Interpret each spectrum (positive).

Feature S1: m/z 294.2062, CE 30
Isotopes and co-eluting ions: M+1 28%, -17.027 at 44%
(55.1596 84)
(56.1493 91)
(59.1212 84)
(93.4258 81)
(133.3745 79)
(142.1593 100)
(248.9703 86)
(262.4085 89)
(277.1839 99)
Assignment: Ion formula C17H28NO3+; adduct and structure open. Much of the strong signal is not assigned to this ion. RT 1541 s.

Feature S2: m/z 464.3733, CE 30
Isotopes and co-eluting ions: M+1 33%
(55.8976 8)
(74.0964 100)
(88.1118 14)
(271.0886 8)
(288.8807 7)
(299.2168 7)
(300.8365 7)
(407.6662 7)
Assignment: Tentative composition C28H50NO4+. (p = 0.78). RT 1541 s.
Assigned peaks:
- 88.1118 C5H14N+
- 74.0964 C4H12N+

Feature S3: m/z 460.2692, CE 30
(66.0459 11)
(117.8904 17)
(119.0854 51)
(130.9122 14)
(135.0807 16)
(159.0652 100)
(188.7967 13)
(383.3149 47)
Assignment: Low-mass fragments fit 159.0652 C7H11O4+, 135.0807 C9H11O+, 119.0854 C9H11+. No confident formula. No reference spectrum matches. The spectrum may be mixed. RT 1540 s.

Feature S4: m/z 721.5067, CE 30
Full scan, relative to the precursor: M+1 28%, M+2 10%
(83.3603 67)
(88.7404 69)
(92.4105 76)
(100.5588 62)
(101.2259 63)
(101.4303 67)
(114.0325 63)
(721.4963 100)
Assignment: Ion formula C36H74NaO12+; adduct and structure open. Another ion of the same compound would help confirm this. Much of the strong signal is not assigned to this ion. RT 1540 s.

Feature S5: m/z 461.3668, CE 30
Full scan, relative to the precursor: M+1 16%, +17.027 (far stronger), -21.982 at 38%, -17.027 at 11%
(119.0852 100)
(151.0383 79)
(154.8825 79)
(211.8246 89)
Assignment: Tentative composition C25H50NO6+. RT 1541 s.

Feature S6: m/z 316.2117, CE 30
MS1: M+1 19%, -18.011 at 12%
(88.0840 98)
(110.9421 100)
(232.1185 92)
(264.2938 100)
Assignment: Tentative composition C16H30NO5+. A better scan would help confirm this. Much of the strong signal is not assigned to this ion. RT 1540 s.

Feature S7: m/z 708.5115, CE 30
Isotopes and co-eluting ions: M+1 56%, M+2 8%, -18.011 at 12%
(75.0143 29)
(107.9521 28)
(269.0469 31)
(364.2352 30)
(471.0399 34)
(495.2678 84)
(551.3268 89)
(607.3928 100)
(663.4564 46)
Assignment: Tentative composition C49H67NNaO+. A better scan would help confirm this. RT 1540 s.

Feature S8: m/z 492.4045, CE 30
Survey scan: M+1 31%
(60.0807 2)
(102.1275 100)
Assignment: Tentative composition C30H54NO4+. (p = 0.74). RT 1539 s.
Assigned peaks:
- 102.1275 C6H16N+

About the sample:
Acquired on: Thermo Orbitrap ID-X Tribrid
Study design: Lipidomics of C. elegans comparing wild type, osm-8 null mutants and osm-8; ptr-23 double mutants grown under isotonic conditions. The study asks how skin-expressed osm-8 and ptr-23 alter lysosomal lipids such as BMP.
Run type: pooled QC
Method: positive mode lipidomics, C18
Sample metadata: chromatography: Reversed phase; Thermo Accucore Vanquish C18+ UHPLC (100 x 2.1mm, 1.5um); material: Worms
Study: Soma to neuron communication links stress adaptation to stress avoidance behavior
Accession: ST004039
